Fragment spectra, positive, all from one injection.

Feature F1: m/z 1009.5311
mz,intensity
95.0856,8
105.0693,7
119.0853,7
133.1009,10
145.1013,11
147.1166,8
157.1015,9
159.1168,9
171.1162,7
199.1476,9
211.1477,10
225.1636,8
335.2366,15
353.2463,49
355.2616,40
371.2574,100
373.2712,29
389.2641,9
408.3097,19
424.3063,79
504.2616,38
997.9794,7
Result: C44H81N8O14S2+; most likely C22H40N4O7S as [2M+H]+. No structure assigned. Another ion of the same compound would help confirm this. RT 321 s.
Peak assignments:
- 95.0856 = C7H11+
- 105.0693 = C8H9+
- 119.0853 = C9H11+
- 133.1009 = C10H13+
- 145.1013 = C11H13+
- 147.1166 = C11H15+
- 157.1015 = C12H13+
- 159.1168 = C12H15+
- 171.1162 = C13H15+
- 199.1476 = C15H19+
- 211.1477 = C16H19+
- 225.1636 = C17H21+

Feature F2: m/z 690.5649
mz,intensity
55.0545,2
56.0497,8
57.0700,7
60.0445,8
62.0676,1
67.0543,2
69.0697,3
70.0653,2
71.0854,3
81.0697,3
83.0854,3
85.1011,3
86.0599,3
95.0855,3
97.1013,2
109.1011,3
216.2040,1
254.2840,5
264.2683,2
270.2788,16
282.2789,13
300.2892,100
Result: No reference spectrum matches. Formula candidates: C42H76NO6+ 0.88. If C42H76NO6+: main product ions: 300.2892 C18H38NO2+, 282.2789 C18H36NO+, 270.2788 C17H36NO+, 254.2840 C17H36N+, 57.0700 C4H9+. RT 388 s.

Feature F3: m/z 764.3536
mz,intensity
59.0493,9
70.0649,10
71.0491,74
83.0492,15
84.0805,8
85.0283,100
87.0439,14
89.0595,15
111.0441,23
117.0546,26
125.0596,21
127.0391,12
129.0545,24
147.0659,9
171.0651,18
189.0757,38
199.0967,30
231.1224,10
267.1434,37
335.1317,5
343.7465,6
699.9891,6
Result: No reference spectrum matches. Formula: undetermined. Fragments with one fitting formula: 129.0545 C6H9O3+, 127.0391 C6H7O3+, 125.0596 C7H9O2+, 117.0546 C5H9O3+, 111.0441 C6H7O2+, 89.0595 C4H9O2+, 87.0439 C4H7O2+, 85.0283 C4H5O2+, 84.0805 C5H10N+, 83.0492 C5H7O+, 71.0491 C4H7O+, 70.0649 C4H8N+, 59.0493 C3H7O+. Commonly read as 89.0595 (polyethylene glycol unit), though other structures fit. RT 226 s.

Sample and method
Source: Mus musculus
MS platform: Q Exactive
Preparation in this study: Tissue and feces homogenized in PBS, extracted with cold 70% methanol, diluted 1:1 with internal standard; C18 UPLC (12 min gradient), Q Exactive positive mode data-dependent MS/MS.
Run details: extract: 70% methanol; genotype: heterozygous Baat knockout; material: feces
Study: BAAT knockout mouse metabolome
